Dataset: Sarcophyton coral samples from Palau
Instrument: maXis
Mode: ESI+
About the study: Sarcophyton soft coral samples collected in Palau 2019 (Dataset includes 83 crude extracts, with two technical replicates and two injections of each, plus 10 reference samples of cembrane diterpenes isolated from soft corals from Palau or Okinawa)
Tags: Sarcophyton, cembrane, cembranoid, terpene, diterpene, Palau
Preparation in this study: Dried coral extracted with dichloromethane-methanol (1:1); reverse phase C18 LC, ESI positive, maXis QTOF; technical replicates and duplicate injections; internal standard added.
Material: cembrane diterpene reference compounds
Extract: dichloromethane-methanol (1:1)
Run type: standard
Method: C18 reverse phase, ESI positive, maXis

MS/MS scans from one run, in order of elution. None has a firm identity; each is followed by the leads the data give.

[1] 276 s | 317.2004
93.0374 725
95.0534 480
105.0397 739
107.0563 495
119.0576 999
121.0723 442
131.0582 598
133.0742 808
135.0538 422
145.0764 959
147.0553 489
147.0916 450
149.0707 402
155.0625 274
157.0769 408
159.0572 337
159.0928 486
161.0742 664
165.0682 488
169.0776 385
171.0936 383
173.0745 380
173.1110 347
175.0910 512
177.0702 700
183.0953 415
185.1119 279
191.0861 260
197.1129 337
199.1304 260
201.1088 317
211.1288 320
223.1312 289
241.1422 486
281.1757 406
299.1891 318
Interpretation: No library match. Formula: undetermined. Mass differences fit H2O to 299.1891. Low-mass fragments fit 147.0916 C9H11N2+, 145.0764 C9H9N2+.

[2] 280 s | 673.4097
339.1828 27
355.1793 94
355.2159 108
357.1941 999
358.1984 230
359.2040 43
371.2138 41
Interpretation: Ion formula probably C40H58NaO7+. This ion alone may not settle the call.

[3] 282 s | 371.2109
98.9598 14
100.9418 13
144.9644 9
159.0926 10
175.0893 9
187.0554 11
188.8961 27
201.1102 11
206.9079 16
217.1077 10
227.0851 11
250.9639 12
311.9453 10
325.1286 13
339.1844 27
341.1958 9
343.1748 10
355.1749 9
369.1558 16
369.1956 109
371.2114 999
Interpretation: Ion formula probably C23H28N2NaO+. A better scan would help confirm this.

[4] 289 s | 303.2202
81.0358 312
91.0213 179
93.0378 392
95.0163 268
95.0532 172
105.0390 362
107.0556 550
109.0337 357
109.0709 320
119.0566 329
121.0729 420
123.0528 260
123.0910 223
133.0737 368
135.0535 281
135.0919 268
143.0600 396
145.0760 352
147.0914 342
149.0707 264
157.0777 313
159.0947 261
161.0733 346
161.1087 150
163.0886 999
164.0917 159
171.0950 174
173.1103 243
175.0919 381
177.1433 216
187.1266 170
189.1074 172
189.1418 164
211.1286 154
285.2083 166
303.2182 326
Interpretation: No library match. Formula: undetermined. Mass differences fit H2O to 285.2083.

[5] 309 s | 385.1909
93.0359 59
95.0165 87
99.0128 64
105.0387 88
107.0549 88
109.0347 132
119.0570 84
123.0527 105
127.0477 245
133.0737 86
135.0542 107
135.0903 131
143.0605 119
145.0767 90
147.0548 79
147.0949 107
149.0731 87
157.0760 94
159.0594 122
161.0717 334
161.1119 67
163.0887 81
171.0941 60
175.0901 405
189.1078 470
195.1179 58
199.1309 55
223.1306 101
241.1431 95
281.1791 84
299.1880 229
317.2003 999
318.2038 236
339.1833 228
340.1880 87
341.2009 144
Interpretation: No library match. Formula: undetermined. Mass differences fit CO2 to 341.2009. Low-mass fragments fit 157.0760 C10H9N2+, 143.0605 C9H7N2+.

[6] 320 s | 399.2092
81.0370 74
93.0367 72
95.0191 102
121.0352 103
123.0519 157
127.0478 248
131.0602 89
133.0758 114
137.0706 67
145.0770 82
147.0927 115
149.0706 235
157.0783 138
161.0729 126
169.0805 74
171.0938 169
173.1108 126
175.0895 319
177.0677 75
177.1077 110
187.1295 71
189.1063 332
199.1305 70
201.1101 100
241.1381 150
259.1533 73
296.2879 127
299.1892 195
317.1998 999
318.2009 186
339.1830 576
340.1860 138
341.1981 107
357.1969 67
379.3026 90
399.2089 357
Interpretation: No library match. Formula: undetermined. Low-mass fragments fit 137.0706 C7H9N2O+, 133.0758 C8H9N2+, 131.0602 C8H7N2+.

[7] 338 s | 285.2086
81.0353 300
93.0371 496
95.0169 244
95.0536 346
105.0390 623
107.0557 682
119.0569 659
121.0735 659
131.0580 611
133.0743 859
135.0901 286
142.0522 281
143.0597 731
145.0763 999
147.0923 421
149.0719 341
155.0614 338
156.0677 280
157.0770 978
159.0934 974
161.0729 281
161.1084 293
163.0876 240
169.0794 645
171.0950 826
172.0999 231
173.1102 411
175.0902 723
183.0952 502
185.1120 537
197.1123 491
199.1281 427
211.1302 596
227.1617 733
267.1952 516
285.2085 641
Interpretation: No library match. Formula: undetermined. Low-mass fragments fit 147.0923 C9H11N2+, 145.0763 C9H9N2+.

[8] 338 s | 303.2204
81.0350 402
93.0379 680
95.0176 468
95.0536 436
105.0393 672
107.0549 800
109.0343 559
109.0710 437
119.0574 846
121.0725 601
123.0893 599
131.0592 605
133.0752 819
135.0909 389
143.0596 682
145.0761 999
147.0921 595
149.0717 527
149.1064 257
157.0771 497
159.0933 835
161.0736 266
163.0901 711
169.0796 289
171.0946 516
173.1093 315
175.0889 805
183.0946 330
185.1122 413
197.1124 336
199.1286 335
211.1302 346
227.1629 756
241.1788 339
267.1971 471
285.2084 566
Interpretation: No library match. Formula: undetermined. Mass differences fit H2O to 285.2084.

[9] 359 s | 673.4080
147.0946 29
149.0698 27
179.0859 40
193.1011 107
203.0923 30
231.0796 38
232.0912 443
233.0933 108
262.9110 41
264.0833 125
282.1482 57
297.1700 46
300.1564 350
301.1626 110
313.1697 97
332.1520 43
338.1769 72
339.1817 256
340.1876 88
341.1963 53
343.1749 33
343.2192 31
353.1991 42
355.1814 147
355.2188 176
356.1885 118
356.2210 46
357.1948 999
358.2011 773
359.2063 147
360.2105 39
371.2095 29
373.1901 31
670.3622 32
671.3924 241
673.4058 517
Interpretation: Ion formula probably C40H58NaO7+. This ion alone may not settle the call.

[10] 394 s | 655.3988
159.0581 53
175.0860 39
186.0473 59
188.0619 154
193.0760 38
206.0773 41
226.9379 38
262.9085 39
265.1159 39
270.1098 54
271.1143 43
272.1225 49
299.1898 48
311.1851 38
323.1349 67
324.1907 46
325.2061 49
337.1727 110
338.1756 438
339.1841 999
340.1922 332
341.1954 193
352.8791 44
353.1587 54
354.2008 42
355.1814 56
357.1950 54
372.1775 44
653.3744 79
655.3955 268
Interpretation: C40H56NaO6+; most likely C40H56O6 as [M+Na]+. No structure assigned. Much of the strong signal is not assigned to this ion.

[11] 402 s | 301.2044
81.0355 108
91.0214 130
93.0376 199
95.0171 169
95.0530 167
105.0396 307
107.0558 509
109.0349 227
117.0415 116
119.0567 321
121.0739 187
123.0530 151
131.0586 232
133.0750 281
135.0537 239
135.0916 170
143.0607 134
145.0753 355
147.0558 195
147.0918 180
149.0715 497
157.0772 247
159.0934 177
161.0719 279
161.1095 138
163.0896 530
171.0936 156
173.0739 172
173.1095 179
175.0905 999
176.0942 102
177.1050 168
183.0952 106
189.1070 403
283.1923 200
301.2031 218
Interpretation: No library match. Formula: undetermined. Mass differences fit H2O to 283.1923. Low-mass fragments fit 147.0918 C9H11N2+, 143.0607 C9H7N2+.

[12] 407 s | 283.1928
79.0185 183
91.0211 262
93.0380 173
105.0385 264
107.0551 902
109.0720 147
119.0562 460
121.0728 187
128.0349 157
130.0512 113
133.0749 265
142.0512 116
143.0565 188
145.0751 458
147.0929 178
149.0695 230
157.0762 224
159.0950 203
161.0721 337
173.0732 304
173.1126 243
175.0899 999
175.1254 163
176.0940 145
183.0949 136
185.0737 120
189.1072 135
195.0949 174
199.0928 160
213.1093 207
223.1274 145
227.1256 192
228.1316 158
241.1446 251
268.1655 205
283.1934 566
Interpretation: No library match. Formula: undetermined. Mass differences fit C3H6 to 241.1446. Low-mass fragments fit 157.0762 C10H9N2+.

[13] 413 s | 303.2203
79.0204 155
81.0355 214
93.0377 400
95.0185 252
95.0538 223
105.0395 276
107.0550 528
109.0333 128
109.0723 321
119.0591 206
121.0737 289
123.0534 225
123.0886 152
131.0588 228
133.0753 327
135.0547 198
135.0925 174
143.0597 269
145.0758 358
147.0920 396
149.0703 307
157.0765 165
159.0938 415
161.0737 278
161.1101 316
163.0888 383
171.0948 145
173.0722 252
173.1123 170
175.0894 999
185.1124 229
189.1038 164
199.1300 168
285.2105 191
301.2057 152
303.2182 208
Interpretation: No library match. Formula: undetermined. Low-mass fragments fit 157.0765 C10H9N2+.

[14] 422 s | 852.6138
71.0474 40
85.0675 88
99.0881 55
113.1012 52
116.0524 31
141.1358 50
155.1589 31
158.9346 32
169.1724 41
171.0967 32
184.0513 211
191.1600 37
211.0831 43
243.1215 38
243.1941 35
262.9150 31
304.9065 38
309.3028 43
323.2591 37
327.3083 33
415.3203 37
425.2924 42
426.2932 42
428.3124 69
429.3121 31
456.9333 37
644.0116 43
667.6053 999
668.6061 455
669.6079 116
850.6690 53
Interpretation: Ion formula probably C48H87NO9P+.

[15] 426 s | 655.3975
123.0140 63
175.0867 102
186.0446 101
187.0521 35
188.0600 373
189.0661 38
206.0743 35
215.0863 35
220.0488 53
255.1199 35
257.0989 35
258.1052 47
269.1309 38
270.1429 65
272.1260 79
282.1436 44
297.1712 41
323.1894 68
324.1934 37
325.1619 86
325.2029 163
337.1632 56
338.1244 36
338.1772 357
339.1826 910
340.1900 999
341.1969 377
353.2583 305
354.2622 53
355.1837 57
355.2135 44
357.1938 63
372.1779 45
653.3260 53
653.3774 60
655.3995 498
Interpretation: Ion formula probably C40H56NaO6+.

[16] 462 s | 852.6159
71.0482 43 C4H7O+
85.0675 141
99.0852 35
131.0581 23
133.0773 29
141.1386 34
159.0924 28
163.1262 32
169.1746 41
184.0523 305
185.0566 41
185.9923 21
253.2752 41
295.1808 24
309.3042 44
327.3136 34
331.2044 36
341.2710 21
399.3190 23
415.3119 32
425.2980 47
428.3120 64 C20H47NO6P+
437.1831 34
438.1867 21
665.5857 61
667.6032 999 C45H79O3+
668.6064 552
669.6101 163
670.6255 36
849.7100 22
850.6866 30
852.6071 30 C48H87NO9P+ precursor
Interpretation: Ion formula probably C48H87NO9P+. (p = 0.52)
